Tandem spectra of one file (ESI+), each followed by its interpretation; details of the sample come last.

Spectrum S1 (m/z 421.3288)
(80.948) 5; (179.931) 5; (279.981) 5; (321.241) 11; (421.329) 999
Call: Ion formula probably C24H46NaO4+. Observed at 17.0 min. Energy setting: 32.

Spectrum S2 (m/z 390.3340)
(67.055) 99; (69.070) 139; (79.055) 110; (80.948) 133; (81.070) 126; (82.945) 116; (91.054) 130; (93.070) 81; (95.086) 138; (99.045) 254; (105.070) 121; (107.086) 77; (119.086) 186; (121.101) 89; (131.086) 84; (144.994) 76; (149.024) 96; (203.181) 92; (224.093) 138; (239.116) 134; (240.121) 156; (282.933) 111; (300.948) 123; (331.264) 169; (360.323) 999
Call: Mass differences fit CH2O to 360.323. Fragments with one fitting formula: 131.086 C10H11+, 119.086 C9H11+, 107.086 C8H11+, 105.070 C8H9+, 95.086 C7H11+, 93.070 C7H9+, 91.054 C7H7+, 81.070 C6H9+, 79.055 C6H7+, 69.070 C5H9+, 67.055 C5H7+. Tentative formulas, best first: C23H45NNaO2+ (score 0.08, explains 53%). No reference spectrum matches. Observed at 17.0 min. Energy setting: 32.

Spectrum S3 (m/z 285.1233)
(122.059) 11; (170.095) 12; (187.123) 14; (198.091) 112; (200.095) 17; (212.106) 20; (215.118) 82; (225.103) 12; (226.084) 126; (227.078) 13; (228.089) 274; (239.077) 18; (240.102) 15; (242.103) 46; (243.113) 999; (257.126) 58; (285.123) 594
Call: Ion C16H17N2O3+, likely [M+H]+ of C16H16N2O3; structure open. (p = 0.76). Observed at 17.1 min. Energy setting: 32.
Peak assignments: 198.091 C13H12NO+ (C3H5NO2 lost); 215.118 C13H15N2O+ (C3H2O2 lost); 228.089 C13H12N2O2+•; 243.113 C14H15N2O2+ (C2H2O lost); 285.123 C16H17N2O3+ (precursor)

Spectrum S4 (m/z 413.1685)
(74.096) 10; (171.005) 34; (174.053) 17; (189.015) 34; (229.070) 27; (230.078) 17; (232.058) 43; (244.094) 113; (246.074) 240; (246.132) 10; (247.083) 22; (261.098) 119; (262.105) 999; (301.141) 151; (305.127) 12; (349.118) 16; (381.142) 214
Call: Tentative formulas, best first: C20H26N2NaO6+ (score 0.31, explains 92%). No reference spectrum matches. The spectrum may be mixed. Observed at 17.1 min. Energy setting: 32.

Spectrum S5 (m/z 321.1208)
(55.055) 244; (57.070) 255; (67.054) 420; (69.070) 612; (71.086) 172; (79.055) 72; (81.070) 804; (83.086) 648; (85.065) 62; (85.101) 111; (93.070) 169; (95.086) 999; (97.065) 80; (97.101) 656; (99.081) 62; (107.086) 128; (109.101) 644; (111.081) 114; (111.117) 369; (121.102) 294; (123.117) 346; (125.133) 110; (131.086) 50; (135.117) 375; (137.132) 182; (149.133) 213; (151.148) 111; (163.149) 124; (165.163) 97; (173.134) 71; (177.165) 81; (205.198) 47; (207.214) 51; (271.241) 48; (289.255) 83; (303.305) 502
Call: Ion C17H18N2NaO3+, likely [M+Na]+ of C17H18N2O3; structure open. This ion alone may not settle the call. (p = 0.75) The spectrum may be mixed. Observed at 17.1 min. Energy setting: 32.
Peak assignments: 55.055 C4H7+; 57.070 C4H9+; 67.054 C5H7+; 69.070 C5H9+; 71.086 C5H11+; 79.055 C6H7+; 81.070 C6H9+; 83.086 C6H11+; 85.065 C5H9O+; 85.101 C6H13+; 93.070 C7H9+; 95.086 C7H11+; 97.065 C6H9O+; 97.101 C7H13+; 99.081 C6H11O+; 107.086 C8H11+; 109.101 C8H13+; 111.081 C7H11O+; 121.102 C9H13+; 123.117 C9H15+; 131.086 C10H11+; 135.117 C10H15+

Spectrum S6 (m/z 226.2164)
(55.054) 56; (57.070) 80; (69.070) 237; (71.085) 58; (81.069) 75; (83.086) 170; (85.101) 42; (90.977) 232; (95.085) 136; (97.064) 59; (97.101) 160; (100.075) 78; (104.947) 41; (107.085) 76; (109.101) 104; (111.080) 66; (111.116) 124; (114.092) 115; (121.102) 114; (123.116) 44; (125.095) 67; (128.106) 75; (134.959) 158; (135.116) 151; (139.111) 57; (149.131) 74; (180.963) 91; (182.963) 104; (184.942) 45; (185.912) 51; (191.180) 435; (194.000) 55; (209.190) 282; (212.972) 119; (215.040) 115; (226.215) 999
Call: Mass differences fit NH3 to 209.190, H2O + NH3 to 191.180. Tentative formulas, best first: C14H28NO+ (score 0.72, explains 58%). Under C14H28NO+: main product ions: 209.190 C14H25O+, 191.180 C14H23+, 139.111 C9H15O+, 128.106 C7H14NO+, 123.116 C9H15+, 121.102 C9H13+, 114.092 C6H12NO+, 111.116 C8H15+, 111.080 C7H11O+, 109.101 C8H13+, 107.085 C8H11+, 100.075 C5H10NO+, 97.101 C7H13+, 97.064 C6H9O+, 95.085 C7H11+, 85.101 C6H13+, 83.086 C6H11+, 81.069 C6H9+, 71.085 C5H11+, 69.070 C5H9+, 57.070 C4H9+, 55.054 C4H7+. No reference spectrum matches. Observed at 17.1 min. Energy setting: 32.

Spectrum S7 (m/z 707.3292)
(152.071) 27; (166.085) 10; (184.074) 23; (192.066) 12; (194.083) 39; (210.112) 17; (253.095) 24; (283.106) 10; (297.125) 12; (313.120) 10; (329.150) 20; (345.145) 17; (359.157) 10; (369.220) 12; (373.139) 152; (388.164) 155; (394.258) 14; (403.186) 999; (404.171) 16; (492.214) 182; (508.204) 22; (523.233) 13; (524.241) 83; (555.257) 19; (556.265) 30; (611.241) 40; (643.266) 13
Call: Tentative formulas, best first: C37H47N4O10+ (score 0.13, explains 96%). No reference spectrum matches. Observed at 17.1 min. Energy setting: 32.

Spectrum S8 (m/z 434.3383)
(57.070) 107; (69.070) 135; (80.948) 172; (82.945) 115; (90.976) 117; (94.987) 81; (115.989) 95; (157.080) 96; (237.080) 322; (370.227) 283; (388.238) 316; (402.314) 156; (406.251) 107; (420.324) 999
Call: Fragments with one fitting formula: 69.070 C5H9+, 57.070 C4H9+. No confident formula. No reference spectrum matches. Observed at 17.1 min. Energy setting: 32.

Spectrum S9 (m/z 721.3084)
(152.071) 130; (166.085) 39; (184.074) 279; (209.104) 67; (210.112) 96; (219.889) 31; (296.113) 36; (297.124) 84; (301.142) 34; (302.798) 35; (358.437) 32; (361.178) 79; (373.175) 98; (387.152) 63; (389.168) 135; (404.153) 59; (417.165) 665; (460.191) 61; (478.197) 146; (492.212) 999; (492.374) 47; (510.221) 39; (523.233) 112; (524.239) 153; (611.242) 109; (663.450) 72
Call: Tentative formulas, best first: C38H49N4O6S2+ (score 0.65, explains 96%). If right, neutral C38H48N4O6S2, [M+H]+. Under C38H49N4O6S2+: fragments: 611.242 C36H39N2O3S2+, 460.191 C23H30N3O5S+, 417.165 C25H25N2O2S+, 404.153 C21H26NO5S+, 373.175 C20H25N2O5+, 361.178 C20H29N2S2+, 297.124 C17H17N2O3+, 210.112 C11H16NO3+, 209.104 C9H13N4O2+, 152.071 C8H10NO2+. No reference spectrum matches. Observed at 17.1 min. Energy setting: 32.

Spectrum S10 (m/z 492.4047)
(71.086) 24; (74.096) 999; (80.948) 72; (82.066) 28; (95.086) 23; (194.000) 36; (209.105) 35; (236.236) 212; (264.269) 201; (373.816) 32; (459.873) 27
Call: Tentative formulas, best first: C30H54NO4+ (score 0.75, explains 64%). If right, neutral C30H53NO4, [M+H]+. Under C30H54NO4+: assigned ions: 264.269 C18H34N+, 74.096 C4H12N+. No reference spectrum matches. Observed at 17.2 min. Energy setting: 32.

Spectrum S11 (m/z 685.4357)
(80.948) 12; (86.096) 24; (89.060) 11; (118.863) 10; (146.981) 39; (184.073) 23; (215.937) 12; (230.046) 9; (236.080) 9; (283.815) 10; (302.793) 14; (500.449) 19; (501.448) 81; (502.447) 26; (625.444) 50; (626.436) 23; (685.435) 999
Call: Fragments with one fitting formula: 89.060 C4H9O2+, 86.096 C5H12N+. No confident formula. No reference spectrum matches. Observed at 17.3 min. Energy setting: 32.

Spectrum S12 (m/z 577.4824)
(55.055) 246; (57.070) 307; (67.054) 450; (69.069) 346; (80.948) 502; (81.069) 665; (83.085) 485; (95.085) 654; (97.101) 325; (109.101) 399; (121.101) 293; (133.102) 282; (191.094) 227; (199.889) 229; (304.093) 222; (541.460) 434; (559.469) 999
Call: Ion C36H65O5+, likely [M+H]+ of C36H64O5; structure open. This ion alone may not settle the call. (p = 0.70). Observed at 17.3 min. Energy setting: 32.
Peak assignments: 55.055 C4H7+; 57.070 C4H9+; 67.054 C5H7+; 69.069 C5H9+; 81.069 C6H9+; 83.085 C6H11+; 95.085 C7H11+; 97.101 C7H13+; 109.101 C8H13+; 121.101 C9H13+; 133.102 C10H13+; 541.460 C36H61O3+ (2 H2O lost)

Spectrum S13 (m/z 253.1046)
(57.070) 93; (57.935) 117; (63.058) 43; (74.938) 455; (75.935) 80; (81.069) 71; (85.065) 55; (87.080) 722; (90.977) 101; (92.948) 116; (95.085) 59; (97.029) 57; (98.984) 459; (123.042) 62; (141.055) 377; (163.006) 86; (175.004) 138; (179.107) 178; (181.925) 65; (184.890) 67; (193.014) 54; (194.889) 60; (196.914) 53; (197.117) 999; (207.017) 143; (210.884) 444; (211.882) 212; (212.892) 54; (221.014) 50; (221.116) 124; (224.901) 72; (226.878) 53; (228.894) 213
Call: Fragments with one fitting formula: 141.055 C7H9O3+, 87.080 C5H11O+, 85.065 C5H9O+, 57.070 C4H9+. No confident formula. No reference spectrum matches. The spectrum may be mixed. Observed at 17.4 min. Energy setting: 32.

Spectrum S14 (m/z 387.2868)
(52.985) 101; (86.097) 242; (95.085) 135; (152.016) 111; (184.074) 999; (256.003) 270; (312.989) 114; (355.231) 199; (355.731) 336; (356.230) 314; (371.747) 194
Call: Fragments with one fitting formula: 95.085 C7H11+, 86.097 C5H12N+. No confident formula. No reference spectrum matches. Observed at 17.4 min. Energy setting: 32.

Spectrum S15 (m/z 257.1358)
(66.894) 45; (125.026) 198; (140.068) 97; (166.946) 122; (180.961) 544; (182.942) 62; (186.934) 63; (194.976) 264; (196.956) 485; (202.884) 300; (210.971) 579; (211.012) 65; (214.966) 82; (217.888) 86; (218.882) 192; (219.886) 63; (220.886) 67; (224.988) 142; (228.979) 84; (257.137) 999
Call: Reads as inorganic or metal-containing ion. (p = 0.80) The spectrum may be mixed. Observed at 17.5 min. Energy setting: 32.

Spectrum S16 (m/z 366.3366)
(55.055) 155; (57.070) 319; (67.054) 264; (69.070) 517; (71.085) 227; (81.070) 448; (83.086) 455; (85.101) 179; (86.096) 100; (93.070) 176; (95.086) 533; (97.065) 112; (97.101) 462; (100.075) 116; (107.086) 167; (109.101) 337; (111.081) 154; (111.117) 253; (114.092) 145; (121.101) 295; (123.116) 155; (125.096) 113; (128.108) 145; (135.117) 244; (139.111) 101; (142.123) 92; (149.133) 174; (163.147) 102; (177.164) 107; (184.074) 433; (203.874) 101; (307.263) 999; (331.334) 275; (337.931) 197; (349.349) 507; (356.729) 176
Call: Mass differences fit C3H9N to 307.263. Tentative formulas, best first: C23H44NO2+ (score 0.80, explains 77%). If right, neutral C23H43NO2, [M+H]+. Under C23H44NO2+: fragments: 307.263 C20H35O2+, 177.164 C13H21+, 149.133 C11H17+, 142.123 C8H16NO+, 139.111 C9H15O+, 135.117 C10H15+, 128.108 C7H14NO+, 125.096 C8H13O+, 123.116 C9H15+, 121.101 C9H13+, 114.092 C6H12NO+, 111.117 C8H15+, 111.081 C7H11O+, 109.101 C8H13+, 107.086 C8H11+, 100.075 C5H10NO+, 97.101 C7H13+, 97.065 C6H9O+, 95.086 C7H11+, 93.070 C7H9+, 86.096 C5H12N+, 85.101 C6H13+, 83.086 C6H11+, 81.070 C6H9+, 71.085 C5H11+, 69.070 C5H9+, 67.054 C5H7+, 57.070 C4H9+, 55.055 C4H7+. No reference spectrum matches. The spectrum may be mixed. Observed at 17.5 min. Energy setting: 32.

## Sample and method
Organism: Homo sapiens
Mass spectrometer: Thermo Q Exactive HF-X Orbitrap
Preparation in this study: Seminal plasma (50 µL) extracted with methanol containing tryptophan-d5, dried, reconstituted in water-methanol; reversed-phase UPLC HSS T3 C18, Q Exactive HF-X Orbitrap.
Material: NIST SRM 1950 blood plasma
Run type: standard
Sample: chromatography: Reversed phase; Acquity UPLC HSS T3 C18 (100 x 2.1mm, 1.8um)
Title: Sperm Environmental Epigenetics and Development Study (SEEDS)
